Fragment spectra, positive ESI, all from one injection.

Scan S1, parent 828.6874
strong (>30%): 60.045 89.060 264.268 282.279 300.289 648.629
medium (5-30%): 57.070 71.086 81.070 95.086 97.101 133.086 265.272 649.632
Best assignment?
Likely the lipid HexCer 42:1;O3 (C48H93NO9, [M+H]+). Estimated probability 0.87. RT 340 s.
Assigned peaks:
57.070 = C4H9+
60.045 = C2H6NO+
71.086 = C5H11+
81.070 = C6H9+
95.086 = C7H11+
97.101 = C7H13+
264.268 = C18H34N+
282.279 = C18H36NO+
300.289 = C18H38NO2+
648.629 = C42H82NO3+
649.632 = C46H81O+

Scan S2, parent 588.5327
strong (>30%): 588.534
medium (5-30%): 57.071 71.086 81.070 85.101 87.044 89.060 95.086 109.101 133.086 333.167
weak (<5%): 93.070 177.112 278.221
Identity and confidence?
Best ion formula, uncertain: C36H71NNaO3+. Estimated probability 0.63. RT 341 s.
Assigned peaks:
57.071 = C4H9+
71.086 = C5H11+
81.070 = C6H9+
85.101 = C6H13+
87.044 = C4H7O2+
93.070 = C7H9+
95.086 = C7H11+
109.101 = C8H13+
588.534 = C36H71NNaO3+ (precursor)

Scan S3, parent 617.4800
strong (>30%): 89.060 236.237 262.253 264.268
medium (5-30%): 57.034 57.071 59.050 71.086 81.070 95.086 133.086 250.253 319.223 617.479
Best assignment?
Fragments with one fitting formula: 95.086 C7H11+, 89.060 C4H9O2+, 81.070 C6H9+, 71.086 C5H11+, 59.050 C3H7O+, 57.071 C4H9+, 57.034 C3H5O+. No formula scored well. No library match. RT 342 s.

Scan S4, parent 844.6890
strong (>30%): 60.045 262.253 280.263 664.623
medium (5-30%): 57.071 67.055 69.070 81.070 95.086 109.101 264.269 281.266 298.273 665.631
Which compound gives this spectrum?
Tentatively the lipid HexCer 42:1;O4 (C48H93NO10, [M+H]+). Estimated probability 0.62. RT 347 s.
Assigned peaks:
57.071 = C4H9+
60.045 = C2H6NO+
67.055 = C5H7+
69.070 = C5H9+
81.070 = C6H9+
95.086 = C7H11+
109.101 = C8H13+
262.253 = C18H32N+
264.269 = C18H34N+
280.263 = C18H34NO+
298.273 = C18H36NO2+
664.623 = C42H82NO4+

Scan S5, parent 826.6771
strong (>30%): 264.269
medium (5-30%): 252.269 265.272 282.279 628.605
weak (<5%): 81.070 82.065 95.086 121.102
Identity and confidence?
Likely the lipid HexCer 42:2;O3 (C48H91NO9, [M+H]+). Estimated probability 0.88. RT 348 s.
Assigned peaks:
81.070 = C6H9+
95.086 = C7H11+
252.269 = C17H34N+
264.269 = C18H34N+
282.279 = C18H36NO+
628.605 = C42H78NO2+

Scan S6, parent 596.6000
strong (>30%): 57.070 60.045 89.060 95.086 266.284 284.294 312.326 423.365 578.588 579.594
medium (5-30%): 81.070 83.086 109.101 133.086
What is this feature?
Tentatively the lipid Cer 38:0;O2 (C38H77NO3, [M+H]+). Estimated probability 0.52. RT 348 s.
Assigned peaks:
57.070 = C4H9+
60.045 = C2H6NO+
81.070 = C6H9+
83.086 = C6H11+
95.086 = C7H11+
109.101 = C8H13+
266.284 = C18H36N+
284.294 = C18H38NO+
312.326 = C20H42NO+
578.588 = C38H76NO2+

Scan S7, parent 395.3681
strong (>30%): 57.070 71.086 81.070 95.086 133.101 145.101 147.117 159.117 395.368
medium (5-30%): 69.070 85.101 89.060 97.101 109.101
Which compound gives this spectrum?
Ion C29H47+, likely [M+H-2H2O]+ of C29H50O2; structure open. Estimated probability 0.86. RT 348 s.
Assigned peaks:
57.070 = C4H9+
69.070 = C5H9+
71.086 = C5H11+
81.070 = C6H9+
85.101 = C6H13+
95.086 = C7H11+
97.101 = C7H13+
109.101 = C8H13+
145.101 = C11H13+
147.117 = C11H15+
159.117 = C12H15+
395.368 = C29H47+ (precursor)

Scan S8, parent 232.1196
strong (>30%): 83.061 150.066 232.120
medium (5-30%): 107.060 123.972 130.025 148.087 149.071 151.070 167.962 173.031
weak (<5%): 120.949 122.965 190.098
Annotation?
Ion C11H14N5O+, likely [M+H]+ of C11H13N5O; structure open. Estimated probability 0.84. RT 349 s.
Assigned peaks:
83.061 = C4H7N2+
107.060 = C6H7N2+
148.087 = C8H10N3+
149.071 = C8H9N2O+
150.066 = C7H8N3O+
190.098 = C10H12N3O+
232.120 = C11H14N5O+ (precursor)

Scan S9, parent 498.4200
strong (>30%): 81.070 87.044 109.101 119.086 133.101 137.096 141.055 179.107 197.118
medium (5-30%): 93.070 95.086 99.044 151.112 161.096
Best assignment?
Fragments with one fitting formula: 119.086 C9H11+, 109.101 C8H13+, 95.086 C7H11+, 93.070 C7H9+, 87.044 C4H7O2+, 81.070 C6H9+. No formula scored well. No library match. RT 349 s.

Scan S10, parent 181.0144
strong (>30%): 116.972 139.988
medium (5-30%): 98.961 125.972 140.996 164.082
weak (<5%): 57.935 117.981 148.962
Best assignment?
Reads as inorganic or metal-containing ion. Estimated probability 0.80. RT 350 s.

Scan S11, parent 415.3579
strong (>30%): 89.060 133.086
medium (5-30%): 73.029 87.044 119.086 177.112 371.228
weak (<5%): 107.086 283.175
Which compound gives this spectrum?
Ion C28H47O2+, likely [M+H]+ of C28H46O2; structure open. A better scan would help confirm this. Estimated probability 0.85. RT 351 s.
Candidates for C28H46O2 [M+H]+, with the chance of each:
7-Ketocampesterol, CC(C)C(C)CCC(C)C1CCC2C3C(=O)C=C4CC(O)CCC4(C)C3CCC12C 13%
CCC(CCCC1CCC2C3C(=O)C=C4CC(O)CCC4(C)C3CCC12C)C(C)C 8%
CC(CCCC(C)(C)C)C1CCC2C3C(=O)C=C4CC(O)CCC4(C)C3CCC12C 5%
CC(C)C(C)CCC(C)C1CCC2C3C(=O)C(=O)C4CCCCC4(C)C3CCC12C 3%
other 71%
Assigned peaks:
73.029 = C3H5O2+
87.044 = C4H7O2+
119.086 = C9H11+

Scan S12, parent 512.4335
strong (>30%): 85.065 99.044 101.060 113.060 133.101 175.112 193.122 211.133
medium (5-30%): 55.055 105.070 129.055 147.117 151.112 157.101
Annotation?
Ion C30H58NO5+, likely [M+NH4]+ of C30H54O5; structure open. Estimated probability 0.78. RT 355 s.
Assigned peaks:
55.055 = C4H7+
85.065 = C5H9O+
99.044 = C5H7O2+
101.060 = C5H9O2+
105.070 = C8H9+
113.060 = C6H9O2+
129.055 = C6H9O3+
147.117 = C11H15+
151.112 = C10H15O+
157.101 = C12H13+
175.112 = C12H15O+
193.122 = C12H17O2+
211.133 = C12H19O3+

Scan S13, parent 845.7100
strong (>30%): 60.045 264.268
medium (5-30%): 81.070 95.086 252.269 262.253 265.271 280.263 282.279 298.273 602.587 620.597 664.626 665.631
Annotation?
Fragments with one fitting formula: 95.086 C7H11+, 81.070 C6H9+, 60.045 C2H6NO+. No formula scored well. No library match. RT 355 s.

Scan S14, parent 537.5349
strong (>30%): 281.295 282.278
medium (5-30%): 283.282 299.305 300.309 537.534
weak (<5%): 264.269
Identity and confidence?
[M+H]+ of C34H68N2O2; a weak lead is N-[2-(hexadecanoylamino)ethyl]hexadecanamide, CCCCCCCCCCCCCCCC(=O)NCCNC(=O)CCCCCCCCCCCCCCC or something close to it. Class: Fatty Acyls. Estimated probability 0.68. RT 357 s.
Candidates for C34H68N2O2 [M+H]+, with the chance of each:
N-[2-(hexadecanoylamino)ethyl]hexadecanamide, CCCCCCCCCCCCCCCC(=O)NCCNC(=O)CCCCCCCCCCCCCCC 68%
other 32%
Assigned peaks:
264.269 = C18H34N+
281.295 = C18H37N2+
282.278 = C18H36NO+
299.305 = C18H39N2O+
537.534 = C34H69N2O2+ (precursor)

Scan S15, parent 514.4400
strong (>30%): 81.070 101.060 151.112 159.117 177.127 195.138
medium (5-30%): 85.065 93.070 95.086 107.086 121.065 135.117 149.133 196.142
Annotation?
Fragments with one fitting formula: 159.117 C12H15+, 149.133 C11H17+, 135.117 C10H15+, 107.086 C8H11+, 95.086 C7H11+, 93.070 C7H9+, 81.070 C6H9+. No formula scored well. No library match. RT 357 s.

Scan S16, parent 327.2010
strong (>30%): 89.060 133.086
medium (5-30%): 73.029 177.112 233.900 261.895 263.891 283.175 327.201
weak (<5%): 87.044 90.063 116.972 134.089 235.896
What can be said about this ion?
[M+H]+ of C14H30O8; best candidate, uncertain: heptaethylene glycol, OCCOCCOCCOCCOCCOCCOCCO. Class: Organooxygen compounds. Estimated probability 0.57. RT 358 s.
Candidates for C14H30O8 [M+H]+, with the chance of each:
heptaethylene glycol, OCCOCCOCCOCCOCCOCCOCCO 57%
other 43%
Assigned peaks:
73.029 = C3H5O2+
87.044 = C4H7O2+
89.060 = C4H9O2+
283.175 = C12H27O7+
327.201 = C14H31O8+ (precursor)

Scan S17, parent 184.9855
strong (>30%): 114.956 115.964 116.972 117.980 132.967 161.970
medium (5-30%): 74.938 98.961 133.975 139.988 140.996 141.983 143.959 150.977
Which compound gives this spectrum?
Reads as inorganic or metal-containing ion. Estimated probability 0.80. RT 360 s.

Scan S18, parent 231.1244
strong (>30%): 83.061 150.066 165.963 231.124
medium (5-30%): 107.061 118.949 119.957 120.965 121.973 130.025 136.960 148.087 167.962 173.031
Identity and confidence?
Ion C12H15N4O+, likely [M+H]+ of C12H14N4O; structure open. A better scan would help confirm this. Estimated probability 0.88. RT 362 s.
Assigned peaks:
83.061 = C4H7N2+
107.061 = C6H7N2+
148.087 = C8H10N3+
150.066 = C7H8N3O+
231.124 = C12H15N4O+ (precursor)

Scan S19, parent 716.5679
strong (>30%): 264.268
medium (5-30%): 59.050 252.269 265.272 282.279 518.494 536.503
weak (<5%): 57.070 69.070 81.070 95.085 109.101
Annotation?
Likely the lipid HexCer 34:1;O3 (C40H77NO9, [M+H]+). Estimated probability 0.72. RT 363 s.
Assigned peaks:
59.050 = C3H7O+
252.269 = C17H34N+
264.268 = C18H34N+
282.279 = C18H36NO+
518.494 = C34H64NO2+
536.503 = C34H66NO3+

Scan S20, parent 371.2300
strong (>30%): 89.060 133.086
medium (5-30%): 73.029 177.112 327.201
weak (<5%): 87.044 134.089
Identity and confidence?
[M+H]+ of C16H34O9; best candidate, uncertain: Octaethylene glycol, OCCOCCOCCOCCOCCOCCOCCOCCO. Estimated probability 0.66. RT 364 s.
Candidates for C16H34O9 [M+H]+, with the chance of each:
Octaethylene glycol, OCCOCCOCCOCCOCCOCCOCCOCCO 66%
other 34%
Assigned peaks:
73.029 = C3H5O2+
87.044 = C4H7O2+
89.060 = C4H9O2+
327.201 = C14H31O8+

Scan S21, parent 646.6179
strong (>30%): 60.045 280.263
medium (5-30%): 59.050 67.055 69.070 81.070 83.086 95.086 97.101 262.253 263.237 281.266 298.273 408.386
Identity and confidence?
Tentatively the lipid Cer 42:2;O3 (C42H81NO4, [M+H-H2O]+). Estimated probability 0.54. RT 365 s.
Assigned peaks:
59.050 = C3H7O+
60.045 = C2H6NO+
67.055 = C5H7+
69.070 = C5H9+
81.070 = C6H9+
83.086 = C6H11+
95.086 = C7H11+
97.101 = C7H13+
262.253 = C18H32N+
263.237 = C18H31O+
280.263 = C18H34NO+
298.273 = C18H36NO2+
408.386 = C26H50NO2+

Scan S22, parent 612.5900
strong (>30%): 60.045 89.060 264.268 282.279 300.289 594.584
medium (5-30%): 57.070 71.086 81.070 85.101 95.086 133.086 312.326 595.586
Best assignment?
Tentatively the lipid Cer 38:0;O3 (C38H77NO4, [M+H]+). Estimated probability 0.66. RT 366 s.
Assigned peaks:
57.070 = C4H9+
60.045 = C2H6NO+
71.086 = C5H11+
81.070 = C6H9+
85.101 = C6H13+
95.086 = C7H11+
264.268 = C18H34N+
282.279 = C18H36NO+
300.289 = C18H38NO2+
312.326 = C20H42NO+
594.584 = C38H76NO3+

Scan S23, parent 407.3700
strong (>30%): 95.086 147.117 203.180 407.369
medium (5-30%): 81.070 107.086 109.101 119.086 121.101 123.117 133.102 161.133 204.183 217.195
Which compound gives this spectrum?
Fragments with one fitting formula: 161.133 C12H17+, 147.117 C11H15+, 123.117 C9H15+, 121.101 C9H13+, 119.086 C9H11+, 109.101 C8H13+, 107.086 C8H11+, 95.086 C7H11+, 81.070 C6H9+. No formula scored well. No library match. RT 367 s.

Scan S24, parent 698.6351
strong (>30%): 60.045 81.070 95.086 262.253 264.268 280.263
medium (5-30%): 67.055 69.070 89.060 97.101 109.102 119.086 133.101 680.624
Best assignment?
Tentatively the lipid Cer 42:1;O5 (C42H83NO6, [M+H]+). Estimated probability 0.69. RT 369 s.
Assigned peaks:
60.045 = C2H6NO+
67.055 = C5H7+
69.070 = C5H9+
81.070 = C6H9+
95.086 = C7H11+
97.101 = C7H13+
109.102 = C8H13+
119.086 = C9H11+
262.253 = C18H32N+
264.268 = C18H34N+
280.263 = C18H34NO+

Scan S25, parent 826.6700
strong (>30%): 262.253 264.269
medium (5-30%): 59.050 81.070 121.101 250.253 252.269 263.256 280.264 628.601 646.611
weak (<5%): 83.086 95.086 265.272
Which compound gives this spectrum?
Ion C48H92NO9+, likely [M+H]+ of C48H91NO9; structure open. A better scan would help confirm this. Estimated probability 0.74. RT 369 s.
Assigned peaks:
59.050 = C3H7O+
81.070 = C6H9+
95.086 = C7H11+
121.101 = C9H13+
250.253 = C17H32N+
252.269 = C17H34N+
262.253 = C18H32N+
264.269 = C18H34N+
280.264 = C18H34NO+
628.601 = C42H78NO2+
646.611 = C42H80NO3+

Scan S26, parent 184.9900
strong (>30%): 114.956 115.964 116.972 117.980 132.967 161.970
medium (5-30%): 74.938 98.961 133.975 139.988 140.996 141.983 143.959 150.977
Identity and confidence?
Reads as inorganic or metal-containing ion. Estimated probability 0.80. RT 371 s.

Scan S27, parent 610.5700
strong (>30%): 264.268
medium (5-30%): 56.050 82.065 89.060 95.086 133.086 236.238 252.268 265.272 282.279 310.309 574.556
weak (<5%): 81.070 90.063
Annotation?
Fragments with one fitting formula: 95.086 C7H11+, 89.060 C4H9O2+, 82.065 C5H8N+, 56.050 C3H6N+. No formula scored well. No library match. RT 372 s.

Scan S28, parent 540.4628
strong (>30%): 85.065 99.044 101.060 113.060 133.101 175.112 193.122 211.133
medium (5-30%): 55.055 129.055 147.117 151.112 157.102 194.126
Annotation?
Best ion formula, uncertain: C32H62NO5+. Estimated probability 0.58. RT 373 s.
Assigned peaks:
55.055 = C4H7+
85.065 = C5H9O+
99.044 = C5H7O2+
101.060 = C5H9O2+
113.060 = C6H9O2+
129.055 = C6H9O3+
147.117 = C11H15+
151.112 = C10H15O+
157.102 = C12H13+
175.112 = C12H15O+
193.122 = C12H17O2+
211.133 = C12H19O3+

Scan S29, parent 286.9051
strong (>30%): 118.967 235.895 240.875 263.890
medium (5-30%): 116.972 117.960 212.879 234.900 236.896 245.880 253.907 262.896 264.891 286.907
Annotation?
Reads as inorganic or metal-containing ion. Estimated probability 0.80. RT 373 s.

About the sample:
Species: Homo sapiens
Mass spectrometer: Q Exactive
Sample: material: feces; method: C18 reverse phase, positive ESI, Q Exactive; extract: ethanol-water (9:1)
Keywords: SEED, untargeted metabolomics, fecal
